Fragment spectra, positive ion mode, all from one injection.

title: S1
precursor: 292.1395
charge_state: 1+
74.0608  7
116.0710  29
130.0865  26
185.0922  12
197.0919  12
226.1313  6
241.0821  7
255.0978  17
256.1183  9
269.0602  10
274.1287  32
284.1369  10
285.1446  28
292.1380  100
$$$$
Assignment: Ion formula C12H22NO7+; adduct and structure open. A better scan would help confirm this. (p = 0.97). RT 1.2 min.
Annotated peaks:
  74.0608 C3H8NO+
  116.0710 C5H10NO2+
  130.0865 C6H12NO2+
  256.1183 C12H18NO5+
  274.1287 C12H20NO6+
  292.1380 precursor

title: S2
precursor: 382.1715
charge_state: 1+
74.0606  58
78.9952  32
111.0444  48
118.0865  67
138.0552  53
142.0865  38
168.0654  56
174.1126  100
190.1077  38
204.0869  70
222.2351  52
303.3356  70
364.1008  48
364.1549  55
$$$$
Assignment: Best ion formula, uncertain: C15H28NO10+. A better scan would help confirm this. (p = 0.53). RT 1.3 min.
Annotated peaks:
  74.0606 C3H8NO+
  111.0444 C6H7O2+
  118.0865 C5H12NO2+
  138.0552 C7H8NO2+
  142.0865 C7H12NO2+
  168.0654 C8H10NO3+
  174.1126 C8H16NO3+
  190.1077 C8H16NO4+
  204.0869 C8H14NO5+
Candidates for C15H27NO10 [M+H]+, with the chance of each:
  COC1OC(CO)C(OC2OC(C)C(O)C(O)C2O)C(O)C1NC(C)=O, p=8%
  alpha-Fucp-(1->3)-GlcpNAcOMe, COC1OC(CO)C(O)C(OC2OC(C)C(O)C(O)C2O)C1NC(C)=O, p=7%
  CC(=O)NC1C(OC2C(O)CC(CO)C(O)C2O)OC(CO)C(O)C1O, p=5%
  other, p=80%

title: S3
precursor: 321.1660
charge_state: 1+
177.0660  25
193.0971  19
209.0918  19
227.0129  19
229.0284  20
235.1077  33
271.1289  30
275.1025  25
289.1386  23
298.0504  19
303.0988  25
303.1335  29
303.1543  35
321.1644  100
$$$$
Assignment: Best ion formula, uncertain: C13H25N2O7+. Another ion of the same compound would help confirm this. RT 1.4 min.

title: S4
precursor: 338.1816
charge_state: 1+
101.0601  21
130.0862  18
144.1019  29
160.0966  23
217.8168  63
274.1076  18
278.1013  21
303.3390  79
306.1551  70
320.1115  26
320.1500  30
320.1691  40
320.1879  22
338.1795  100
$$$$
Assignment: Best ion formula, uncertain: C14H28NO8+. This spectrum alone may not be enough to confirm it. RT 1.6 min.

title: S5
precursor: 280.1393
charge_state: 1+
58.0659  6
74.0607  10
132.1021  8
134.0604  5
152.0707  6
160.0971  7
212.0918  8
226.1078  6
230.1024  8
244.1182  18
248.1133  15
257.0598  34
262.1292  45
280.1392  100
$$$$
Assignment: Ion C11H22NO7+, likely [M+H]+ of C11H21NO7; structure open. (p = 0.82). RT 1.0 min.
Annotated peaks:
  58.0659 C3H8N+
  74.0607 C3H8NO+
  132.1021 C6H14NO2+
  134.0604 C8H8NO+
  152.0707 C8H10NO2+
  160.0971 C7H14NO3+
  212.0918 C10H14NO4+
  226.1078 C11H16NO4+
  230.1024 C10H16NO5+
  244.1182 C11H18NO5+
  248.1133 C10H18NO6+
  262.1292 C11H20NO6+
  280.1392 precursor

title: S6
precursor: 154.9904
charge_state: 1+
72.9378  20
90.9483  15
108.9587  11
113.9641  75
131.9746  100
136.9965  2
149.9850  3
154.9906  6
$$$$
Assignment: Reads as inorganic or metal-containing ion. (p = 0.80). RT 0.7 min.

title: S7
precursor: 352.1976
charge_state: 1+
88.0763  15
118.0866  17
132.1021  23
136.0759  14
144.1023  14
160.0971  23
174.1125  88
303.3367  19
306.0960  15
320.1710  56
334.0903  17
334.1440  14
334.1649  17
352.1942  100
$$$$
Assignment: Best ion formula, uncertain: C15H30NO8+. A better scan would help confirm this. (p = 0.73). RT 1.6 min.
Annotated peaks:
  88.0763 C4H10NO+
  118.0866 C5H12NO2+
  132.1021 C6H14NO2+
  136.0759 C8H10NO+
  144.1023 C7H14NO2+
  160.0971 C7H14NO3+
  174.1125 C8H16NO3+
  320.1710 C14H26NO7+
  352.1942 precursor

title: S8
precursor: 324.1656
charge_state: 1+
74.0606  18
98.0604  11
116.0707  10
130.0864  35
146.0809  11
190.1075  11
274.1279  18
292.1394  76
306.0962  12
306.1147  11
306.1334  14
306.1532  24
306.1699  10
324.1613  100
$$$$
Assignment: Best ion formula, uncertain: C13H26NO8+. (p = 0.79). RT 1.4 min.
Annotated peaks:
  74.0606 C3H8NO+
  98.0604 C5H8NO+
  116.0707 C5H10NO2+
  130.0864 C6H12NO2+
  146.0809 C6H12NO3+
  190.1075 C8H16NO4+
  292.1394 C12H22NO7+

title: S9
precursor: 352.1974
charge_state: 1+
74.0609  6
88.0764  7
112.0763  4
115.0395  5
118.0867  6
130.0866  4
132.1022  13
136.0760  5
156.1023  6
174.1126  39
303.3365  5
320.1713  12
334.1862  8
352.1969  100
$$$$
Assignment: Ion C15H30NO8+, likely [M+H]+ of C15H29NO8; structure open. (p = 0.74). RT 1.2 min.
Annotated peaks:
  74.0609 C3H8NO+
  88.0764 C4H10NO+
  112.0763 C6H10NO+
  115.0395 C5H7O3+
  118.0867 C5H12NO2+
  130.0866 C6H12NO2+
  132.1022 C6H14NO2+
  136.0760 C8H10NO+
  156.1023 C8H14NO2+
  174.1126 C8H16NO3+
  320.1713 C14H26NO7+
  334.1862 C15H28NO7+
  352.1969 precursor

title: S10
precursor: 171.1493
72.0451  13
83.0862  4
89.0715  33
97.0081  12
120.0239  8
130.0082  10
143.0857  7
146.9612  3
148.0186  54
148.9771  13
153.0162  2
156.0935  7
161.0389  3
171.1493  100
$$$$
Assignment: Ion C9H19N2O+, likely [M+H]+ of C9H18N2O; structure open. RT 0.6 min.

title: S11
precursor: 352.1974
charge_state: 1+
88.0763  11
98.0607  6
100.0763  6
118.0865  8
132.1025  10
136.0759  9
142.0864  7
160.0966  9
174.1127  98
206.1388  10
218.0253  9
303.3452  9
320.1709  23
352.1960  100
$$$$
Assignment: Ion C15H30NO8+, likely [M+H]+ of C15H29NO8; structure open. (p = 0.76). RT 1.5 min.
Annotated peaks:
  88.0763 C4H10NO+
  98.0607 C5H8NO+
  100.0763 C5H10NO+
  118.0865 C5H12NO2+
  132.1025 C6H14NO2+
  136.0759 C8H10NO+
  142.0864 C7H12NO2+
  160.0966 C7H14NO3+
  174.1127 C8H16NO3+
  206.1388 C9H20NO4+
  320.1709 C14H26NO7+
  352.1960 precursor

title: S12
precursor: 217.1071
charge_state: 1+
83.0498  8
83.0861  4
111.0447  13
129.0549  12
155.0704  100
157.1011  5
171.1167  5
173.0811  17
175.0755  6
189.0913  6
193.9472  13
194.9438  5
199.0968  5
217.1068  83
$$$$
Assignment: Ion C10H17O5+, likely [M+H]+ of C10H16O5; structure open. (p = 0.83). RT 0.6 min.
Annotated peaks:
  83.0498 C5H7O+
  111.0447 C6H7O2+
  129.0549 C6H9O3+
  155.0704 C8H11O3+
  173.0811 C8H13O4+
  199.0968 C10H15O4+
  217.1068 precursor
Candidates, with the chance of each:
  Lactone G (AA-DEG), O=C1CCCCC(=O)OCCOCCO1 as [M+H]+, p=30%
  bis(2-hydroxyethyl) hexanedioate, O=C(CCCCC(=O)OCCO)OCCO as [M+H-H2O]+, p=20%
  other, p=50%

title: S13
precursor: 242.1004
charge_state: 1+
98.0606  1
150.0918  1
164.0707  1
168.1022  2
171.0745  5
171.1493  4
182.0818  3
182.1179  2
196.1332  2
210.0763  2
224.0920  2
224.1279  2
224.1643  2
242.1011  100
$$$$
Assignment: Fragments with one fitting formula: 98.0606 C5H8NO+. RT 1.5 min.

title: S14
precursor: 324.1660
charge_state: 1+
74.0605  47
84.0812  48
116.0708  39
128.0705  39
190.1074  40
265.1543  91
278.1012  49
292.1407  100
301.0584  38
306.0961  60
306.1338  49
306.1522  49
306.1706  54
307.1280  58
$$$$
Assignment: Best ion formula, uncertain: C13H26NO8+. A better scan would help confirm this. (p = 0.75). RT 1.5 min.
Annotated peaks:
  74.0605 C3H8NO+
  84.0812 C5H10N+
  116.0708 C5H10NO2+
  128.0705 C6H10NO2+
  190.1074 C8H16NO4+
  292.1407 C12H22NO7+

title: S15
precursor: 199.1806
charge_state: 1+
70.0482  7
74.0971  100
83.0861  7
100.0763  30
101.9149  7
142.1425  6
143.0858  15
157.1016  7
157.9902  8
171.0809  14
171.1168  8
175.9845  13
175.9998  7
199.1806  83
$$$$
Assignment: Ion C11H23N2O+, likely [M+H]+ of C11H22N2O; structure open. Likely class: Organic carbonic acids and derivatives. (p = 0.83). RT 0.5 min.
Annotated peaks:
  74.0971 C4H12N+
  83.0861 C6H11+
  100.0763 C5H10NO+
  199.1806 precursor
Candidates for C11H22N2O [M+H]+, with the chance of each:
  3-cyclohexyl-1,1-diethylurea, CCN(CC)C(=O)NC1CCCCC1, p=10%
  other, p=90%

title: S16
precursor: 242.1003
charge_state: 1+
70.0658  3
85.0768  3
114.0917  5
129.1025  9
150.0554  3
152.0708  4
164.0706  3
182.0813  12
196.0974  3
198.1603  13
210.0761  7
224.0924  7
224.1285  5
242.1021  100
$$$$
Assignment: Fragments with one fitting formula: 114.0917 C6H12NO+, 85.0768 C4H9N2+, 70.0658 C4H8N+. RT 1.2 min.

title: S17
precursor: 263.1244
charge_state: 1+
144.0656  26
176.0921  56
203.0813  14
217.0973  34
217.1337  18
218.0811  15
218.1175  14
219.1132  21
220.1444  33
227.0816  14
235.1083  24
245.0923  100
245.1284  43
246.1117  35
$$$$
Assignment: Fragments with one fitting formula: 144.0656 C6H10NO3+. RT 1.5 min.

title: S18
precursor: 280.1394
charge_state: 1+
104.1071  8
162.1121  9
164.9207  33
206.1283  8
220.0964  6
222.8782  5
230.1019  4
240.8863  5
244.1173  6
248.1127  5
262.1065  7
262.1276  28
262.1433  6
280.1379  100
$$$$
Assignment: Ion formula C11H22NO7+; adduct and structure open. A better scan would help confirm this. RT 0.9 min.

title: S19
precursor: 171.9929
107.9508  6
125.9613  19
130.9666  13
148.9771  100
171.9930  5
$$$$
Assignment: Reads as inorganic or metal-containing ion. (p = 0.80). RT 0.6 min.

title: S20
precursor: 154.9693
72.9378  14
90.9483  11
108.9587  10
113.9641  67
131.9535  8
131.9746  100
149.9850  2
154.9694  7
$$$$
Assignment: Reads as inorganic or metal-containing ion. (p = 0.80). RT 0.5 min.

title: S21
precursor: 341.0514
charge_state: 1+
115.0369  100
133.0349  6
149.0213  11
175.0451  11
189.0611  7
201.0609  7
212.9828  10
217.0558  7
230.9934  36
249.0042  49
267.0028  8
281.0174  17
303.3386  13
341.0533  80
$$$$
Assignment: [M+Na]+ of C9H18O10S; a weak lead is O=S(=O)(O)CC1OC(OCC(O)CO)C(O)C(O)C1O or something close to it. Likely class: Glycerolipids. (p = 0.69). RT 1.0 min.
Annotated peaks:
  115.0369 C3H8NaO3+
  201.0609 C5H13O8+
  217.0558 C5H13O9+
  249.0042 C6H10NaO7S+
  341.0533 precursor
Candidates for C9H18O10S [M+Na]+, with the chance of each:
  O=S(=O)(O)CC1OC(OCC(O)CO)C(O)C(O)C1O, p=69%
  O=S(=O)(O)CC1OC(OC(CO)CO)C(O)C(O)C1O, p=13%
  other, p=18%

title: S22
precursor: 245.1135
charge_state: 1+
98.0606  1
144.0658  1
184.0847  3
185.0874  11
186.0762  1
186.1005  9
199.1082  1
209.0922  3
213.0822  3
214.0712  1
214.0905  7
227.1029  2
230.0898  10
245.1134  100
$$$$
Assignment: Ion formula C10H17N2O5+; adduct and structure open. Likely class: Carboxylic acids and derivatives. (p = 1.00). RT 0.8 min.
Annotated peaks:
  98.0606 C5H8NO+
  144.0658 C6H10NO3+
  184.0847 C8H12N2O3+•
  186.0762 C8H12NO4+
  199.1082 C9H15N2O3+
  209.0922 C10H13N2O3+
  214.0712 C9H12NO5+
  227.1029 C10H15N2O4+
  230.0898 C9H14N2O5+•
  245.1134 precursor

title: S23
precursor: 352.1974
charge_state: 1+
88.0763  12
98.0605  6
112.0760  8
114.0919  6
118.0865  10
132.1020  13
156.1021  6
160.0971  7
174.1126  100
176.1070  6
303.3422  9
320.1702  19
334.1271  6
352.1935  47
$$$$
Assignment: Ion C15H30NO8+, likely [M+H]+ of C15H29NO8; structure open. (p = 0.77). RT 1.7 min.
Annotated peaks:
  88.0763 C4H10NO+
  98.0605 C5H8NO+
  112.0760 C6H10NO+
  114.0919 C6H12NO+
  118.0865 C5H12NO2+
  132.1020 C6H14NO2+
  156.1021 C8H14NO2+
  160.0971 C7H14NO3+
  174.1126 C8H16NO3+
  176.1070 C11H14NO+
  320.1702 C14H26NO7+
  352.1935 precursor

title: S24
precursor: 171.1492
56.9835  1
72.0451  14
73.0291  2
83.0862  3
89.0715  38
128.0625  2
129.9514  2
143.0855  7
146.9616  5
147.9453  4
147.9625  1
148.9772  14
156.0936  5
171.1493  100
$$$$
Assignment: [M+H]+ of C9H18N2O; best candidate, uncertain: 3-Cyclohexyl-1,1-dimethylurea, CN(C)C(=O)NC1CCCCC1. (p = 0.56). RT 0.6 min.
Annotated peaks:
  72.0451 C3H6NO+
  83.0862 C6H11+
  89.0715 C3H9N2O+
  171.1493 precursor
Candidates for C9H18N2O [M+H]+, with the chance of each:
  3-Cyclohexyl-1,1-dimethylurea, CN(C)C(=O)NC1CCCCC1, p=56%
  other, p=44%

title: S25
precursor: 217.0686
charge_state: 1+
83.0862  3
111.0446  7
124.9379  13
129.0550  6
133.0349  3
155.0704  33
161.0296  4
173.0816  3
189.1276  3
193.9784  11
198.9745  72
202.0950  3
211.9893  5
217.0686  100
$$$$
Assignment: Not annotated. RT 0.9 min.

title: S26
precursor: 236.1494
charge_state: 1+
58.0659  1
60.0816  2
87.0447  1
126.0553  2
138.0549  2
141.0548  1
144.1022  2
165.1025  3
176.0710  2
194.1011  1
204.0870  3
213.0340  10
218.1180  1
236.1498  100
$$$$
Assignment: Fragments with one fitting formula: 165.1025 C9H13N2O+, 144.1022 C7H14NO2+, 87.0447 C4H7O2+, 60.0816 C3H10N+. RT 0.8 min.

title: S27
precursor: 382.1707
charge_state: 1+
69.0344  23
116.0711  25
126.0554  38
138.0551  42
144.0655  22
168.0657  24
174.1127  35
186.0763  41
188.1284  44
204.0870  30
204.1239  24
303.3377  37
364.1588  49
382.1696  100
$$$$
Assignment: Best ion formula, uncertain: C15H28NO10+. (p = 0.70). RT 1.1 min.
Annotated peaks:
  69.0344 C4H5O+
  116.0711 C5H10NO2+
  126.0554 C6H8NO2+
  138.0551 C7H8NO2+
  144.0655 C6H10NO3+
  168.0657 C8H10NO3+
  174.1127 C8H16NO3+
  186.0763 C8H12NO4+
  188.1284 C9H18NO3+
  204.0870 C8H14NO5+
  204.1239 C9H18NO4+
  382.1696 precursor
Candidates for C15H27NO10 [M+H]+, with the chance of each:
  alpha-Fucp-(1->3)-GlcpNAcOMe, COC1OC(CO)C(O)C(OC2OC(C)C(O)C(O)C2O)C1NC(C)=O, p=17%
  CC(=O)NC1C(OC2C(O)CC(CO)C(O)C2O)OC(CO)C(O)C1O, p=11%
  COC1OC(CO)C(OC2OC(C)C(O)C(O)C2O)C(O)C1NC(C)=O, p=7%
  CC(=O)NC1C(OC2C(C)OC(CO)C(O)C2O)OC(CO)C(O)C1O, p=5%
  CCC1OC(OC2C(CO)OC(O)C(NC(C)=O)C2O)C(O)C(O)C1O, p=4%
  other, p=56%

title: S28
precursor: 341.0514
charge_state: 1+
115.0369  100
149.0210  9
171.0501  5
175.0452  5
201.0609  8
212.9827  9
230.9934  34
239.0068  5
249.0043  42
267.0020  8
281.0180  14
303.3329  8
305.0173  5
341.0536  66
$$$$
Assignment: [M+Na]+ of C9H18O10S; a weak lead is O=S(=O)(O)CC1OC(OCC(O)CO)C(O)C(O)C1O or something close to it. Likely class: Glycerolipids. (p = 0.68). RT 0.8 min.
Annotated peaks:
  115.0369 C3H8NaO3+
  171.0501 C4H11O7+
  201.0609 C5H13O8+
  249.0043 C6H10NaO7S+
  341.0536 precursor
Candidates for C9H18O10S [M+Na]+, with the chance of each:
  O=S(=O)(O)CC1OC(OCC(O)CO)C(O)C(O)C1O, p=68%
  O=S(=O)(O)CC1OC(OC(CO)CO)C(O)C(O)C1O, p=13%
  other, p=19%

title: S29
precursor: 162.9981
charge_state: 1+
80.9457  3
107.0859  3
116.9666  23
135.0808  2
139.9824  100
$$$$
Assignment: Reads as inorganic or metal-containing ion. (p = 0.80). RT 0.6 min.

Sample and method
Listed for the study as a whole: Synechococcus, environmental samples
Mass spectrometer: Orbitrap QExactive HF
Preparation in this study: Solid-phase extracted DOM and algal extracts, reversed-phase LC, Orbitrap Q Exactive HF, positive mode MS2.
Material: mixture of algal extract and marine DOM
Project: DOM Interlab-LCMS 2021 - lab15
Keywords: DOM, Interlab Study
